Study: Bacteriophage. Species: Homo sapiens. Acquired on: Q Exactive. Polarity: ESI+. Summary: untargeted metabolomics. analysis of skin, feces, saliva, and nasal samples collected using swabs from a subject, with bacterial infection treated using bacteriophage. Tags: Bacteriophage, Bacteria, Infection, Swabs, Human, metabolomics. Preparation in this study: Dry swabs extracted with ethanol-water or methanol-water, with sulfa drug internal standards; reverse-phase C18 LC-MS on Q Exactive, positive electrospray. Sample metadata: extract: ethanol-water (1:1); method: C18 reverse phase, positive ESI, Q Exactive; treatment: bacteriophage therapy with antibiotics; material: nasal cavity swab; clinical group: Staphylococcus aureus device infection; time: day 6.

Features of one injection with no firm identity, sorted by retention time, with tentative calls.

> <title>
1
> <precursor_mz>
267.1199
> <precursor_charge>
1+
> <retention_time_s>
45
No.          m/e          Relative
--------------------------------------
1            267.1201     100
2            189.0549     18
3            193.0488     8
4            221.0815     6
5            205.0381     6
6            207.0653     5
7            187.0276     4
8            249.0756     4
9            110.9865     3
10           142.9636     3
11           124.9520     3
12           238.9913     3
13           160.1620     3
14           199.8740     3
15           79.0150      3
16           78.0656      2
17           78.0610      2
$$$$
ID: Best ion formula, uncertain: C12H20NaO5+. A better scan would help confirm this.

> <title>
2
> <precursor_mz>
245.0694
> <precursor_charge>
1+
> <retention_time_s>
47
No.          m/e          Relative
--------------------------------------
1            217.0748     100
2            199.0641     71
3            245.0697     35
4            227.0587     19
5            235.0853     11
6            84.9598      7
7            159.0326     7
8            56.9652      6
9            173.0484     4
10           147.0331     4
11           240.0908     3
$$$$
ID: Likely metal adduct ion. Confidence 0.85.

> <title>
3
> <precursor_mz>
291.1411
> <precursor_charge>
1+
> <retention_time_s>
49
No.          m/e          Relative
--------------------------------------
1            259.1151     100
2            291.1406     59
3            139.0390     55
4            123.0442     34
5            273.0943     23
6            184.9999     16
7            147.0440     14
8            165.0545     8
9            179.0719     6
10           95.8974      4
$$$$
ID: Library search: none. Candidate ion formulas, none certain: C11H24NaO7+ 0.46. Precursor loses CH4O to 259.1151. Low-mass fragments fit 123.0442 C7H7O2+.

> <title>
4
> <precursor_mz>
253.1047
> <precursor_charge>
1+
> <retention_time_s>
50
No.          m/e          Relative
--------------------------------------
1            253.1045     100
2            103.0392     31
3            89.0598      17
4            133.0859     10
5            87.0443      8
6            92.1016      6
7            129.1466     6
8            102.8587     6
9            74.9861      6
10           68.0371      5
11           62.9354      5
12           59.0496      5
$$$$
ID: Best ion formula, uncertain: C11H18NaO5+. Another ion of the same compound would help confirm this. Confidence 0.58.
Annotated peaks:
m/z 59.0496 C3H7O+
m/z 87.0443 C4H7O2+
m/z 89.0598 C4H9O2+
m/z 103.0392 C4H7O3+
m/z 133.0859 C6H13O3+
m/z 253.1045 C11H18NaO5+ (precursor)

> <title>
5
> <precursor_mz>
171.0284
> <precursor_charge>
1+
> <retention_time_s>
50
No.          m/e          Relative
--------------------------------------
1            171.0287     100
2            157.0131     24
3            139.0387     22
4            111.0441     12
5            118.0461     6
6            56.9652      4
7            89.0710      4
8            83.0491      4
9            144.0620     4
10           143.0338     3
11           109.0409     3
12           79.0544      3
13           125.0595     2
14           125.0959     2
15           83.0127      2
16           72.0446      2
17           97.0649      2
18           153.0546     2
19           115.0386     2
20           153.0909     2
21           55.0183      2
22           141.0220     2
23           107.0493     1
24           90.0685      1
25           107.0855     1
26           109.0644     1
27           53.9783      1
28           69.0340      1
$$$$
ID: Best ion formula, uncertain: C7H7O5+. The call may need more than this one scan.

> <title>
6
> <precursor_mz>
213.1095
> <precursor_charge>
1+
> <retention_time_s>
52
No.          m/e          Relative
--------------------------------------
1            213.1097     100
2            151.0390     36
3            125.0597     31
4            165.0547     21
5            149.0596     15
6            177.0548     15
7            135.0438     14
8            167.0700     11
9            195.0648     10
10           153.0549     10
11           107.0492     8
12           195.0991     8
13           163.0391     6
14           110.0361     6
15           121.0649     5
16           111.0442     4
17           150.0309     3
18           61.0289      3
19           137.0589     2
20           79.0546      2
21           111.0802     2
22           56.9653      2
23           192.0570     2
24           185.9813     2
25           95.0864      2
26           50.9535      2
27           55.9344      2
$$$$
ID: Best ion formula, uncertain: C9H18NaO4+. The call may need more than this one scan.

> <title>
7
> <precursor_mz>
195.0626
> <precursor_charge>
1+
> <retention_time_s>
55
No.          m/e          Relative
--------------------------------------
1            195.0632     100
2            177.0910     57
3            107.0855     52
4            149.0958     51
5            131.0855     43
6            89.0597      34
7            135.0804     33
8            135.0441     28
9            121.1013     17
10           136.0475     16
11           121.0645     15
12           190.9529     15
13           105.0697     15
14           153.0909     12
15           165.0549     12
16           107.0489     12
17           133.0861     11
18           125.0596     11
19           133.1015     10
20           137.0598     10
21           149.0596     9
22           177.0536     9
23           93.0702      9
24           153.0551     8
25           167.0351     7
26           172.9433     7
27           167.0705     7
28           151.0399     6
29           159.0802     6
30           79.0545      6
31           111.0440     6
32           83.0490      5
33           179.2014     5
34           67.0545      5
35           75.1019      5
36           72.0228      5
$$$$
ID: Best ion formula, uncertain: C8H12NaO4+.

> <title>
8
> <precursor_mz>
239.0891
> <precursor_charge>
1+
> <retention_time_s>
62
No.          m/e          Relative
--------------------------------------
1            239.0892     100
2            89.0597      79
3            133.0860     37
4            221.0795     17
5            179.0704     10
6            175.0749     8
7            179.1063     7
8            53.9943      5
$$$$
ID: Ion C10H16NaO5+, likely [M+Na]+ of C10H16O5; structure open. A better scan would help confirm this. Confidence 0.87.
Annotated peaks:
m/z 89.0597 C4H9O2+
m/z 133.0860 C6H13O3+
m/z 179.0704 C10H11O3+ (H5NaO2 lost)
m/z 239.0892 C10H16NaO5+ (precursor)

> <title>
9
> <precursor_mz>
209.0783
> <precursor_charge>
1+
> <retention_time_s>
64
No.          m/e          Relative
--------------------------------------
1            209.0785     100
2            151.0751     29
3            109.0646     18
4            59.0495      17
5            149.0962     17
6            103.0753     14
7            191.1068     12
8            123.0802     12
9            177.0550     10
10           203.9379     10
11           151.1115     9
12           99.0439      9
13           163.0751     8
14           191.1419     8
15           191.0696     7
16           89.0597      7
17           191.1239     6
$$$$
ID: Best ion formula, uncertain: C9H14NaO4+. Confidence 0.77.
Annotated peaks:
m/z 59.0495 C3H7O+
m/z 89.0597 C4H9O2+
m/z 99.0439 C5H7O2+
m/z 103.0753 C5H11O2+
m/z 109.0646 C7H9O+
m/z 123.0802 C8H11O+ (CH3NaO3 lost)
m/z 151.0751 C9H11O2+ (H3NaO2 lost)
m/z 209.0785 C9H14NaO4+ (precursor)

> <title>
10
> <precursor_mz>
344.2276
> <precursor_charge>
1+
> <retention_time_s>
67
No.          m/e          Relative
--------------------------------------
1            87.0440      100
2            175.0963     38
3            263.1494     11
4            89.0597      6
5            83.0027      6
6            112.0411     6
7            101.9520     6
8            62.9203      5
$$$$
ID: Tentatively heptaethylene glycol, OCCOCCOCCOCCOCCOCCOCCO (C14H30O8, [M+NH4]+). Confidence 0.66.
Annotated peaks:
m/z 87.0440 C4H7O2+
m/z 89.0597 C4H9O2+
m/z 175.0963 C8H15O4+
m/z 263.1494 C12H23O6+ (C2H11NO2 lost)
Candidates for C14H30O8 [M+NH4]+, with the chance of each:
heptaethylene glycol, OCCOCCOCCOCCOCCOCCOCCO, p=66%
something else, p=34%

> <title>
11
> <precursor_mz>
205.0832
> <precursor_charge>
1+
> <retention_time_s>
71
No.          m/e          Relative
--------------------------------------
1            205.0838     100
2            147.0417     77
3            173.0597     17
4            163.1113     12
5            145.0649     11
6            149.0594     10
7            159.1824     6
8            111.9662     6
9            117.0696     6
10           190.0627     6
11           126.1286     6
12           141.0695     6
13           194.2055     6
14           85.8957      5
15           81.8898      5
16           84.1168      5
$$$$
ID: Best ion formula, uncertain: C10H14NaO3+. A better scan would help confirm this. Confidence 0.76.
Annotated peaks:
m/z 117.0696 C9H9+ (CH5NaO3 lost)
m/z 145.0649 C10H9O+ (H5NaO2 lost)
m/z 147.0417 C7H8NaO2+ (C3H6O lost)
m/z 149.0594 C9H9O2+ (CH5NaO lost)
m/z 205.0838 C10H14NaO3+ (precursor)

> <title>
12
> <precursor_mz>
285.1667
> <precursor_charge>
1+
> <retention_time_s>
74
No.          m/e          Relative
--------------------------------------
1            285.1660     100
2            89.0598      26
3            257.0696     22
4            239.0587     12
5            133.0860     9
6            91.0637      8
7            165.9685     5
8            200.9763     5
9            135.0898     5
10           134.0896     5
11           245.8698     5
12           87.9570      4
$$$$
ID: Best ion formula, uncertain: C13H26NaO5+.

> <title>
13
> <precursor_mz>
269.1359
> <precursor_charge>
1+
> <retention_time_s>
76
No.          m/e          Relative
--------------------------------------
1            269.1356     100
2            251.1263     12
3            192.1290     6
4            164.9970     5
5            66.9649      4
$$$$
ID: Best ion formula, uncertain: C12H22NaO5+. A better scan would help confirm this.

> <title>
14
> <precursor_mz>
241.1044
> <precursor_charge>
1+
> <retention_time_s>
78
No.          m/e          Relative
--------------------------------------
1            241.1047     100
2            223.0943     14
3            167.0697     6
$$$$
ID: Best ion formula, uncertain: C10H18NaO5+. A better scan would help confirm this. Confidence 0.87.
Annotated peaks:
m/z 167.0697 C9H11O3+ (CH7NaO2 lost)
m/z 223.0943 C10H16NaO4+ (H2O lost)
m/z 241.1047 C10H18NaO5+ (precursor)

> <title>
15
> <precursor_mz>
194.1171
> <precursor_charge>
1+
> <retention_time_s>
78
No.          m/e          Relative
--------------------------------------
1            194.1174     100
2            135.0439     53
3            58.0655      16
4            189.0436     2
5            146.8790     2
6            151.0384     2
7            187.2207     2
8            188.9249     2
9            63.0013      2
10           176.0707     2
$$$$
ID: Ion C11H16NO2+, likely [M]+ of C11H16NO2; structure open. Confidence 0.86.
Annotated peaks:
m/z 58.0655 C3H8N+
m/z 135.0439 C8H7O2+ (C3H9N lost)
m/z 194.1174 C11H16NO2+ (precursor)
Candidates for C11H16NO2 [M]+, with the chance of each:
(4-carboxyphenyl)methyl-trimethylazanium, C[N+](C)(C)Cc1ccc(C(=O)O)cc1, p=51%
(3-carboxyphenyl)methyl-trimethylazanium, C[N+](C)(C)Cc1cccc(C(=O)O)c1, p=6%
something else, p=43%

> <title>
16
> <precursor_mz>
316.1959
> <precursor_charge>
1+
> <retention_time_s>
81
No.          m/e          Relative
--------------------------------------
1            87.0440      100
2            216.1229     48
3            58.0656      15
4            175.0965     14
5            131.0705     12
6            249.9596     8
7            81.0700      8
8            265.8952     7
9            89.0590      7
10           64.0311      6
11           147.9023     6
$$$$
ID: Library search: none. No formula scored well. Low-mass fragments fit 131.0705 C6H11O3+, 87.0440 C4H7O2+, 81.0700 C6H9+, 58.0656 C3H8N+.
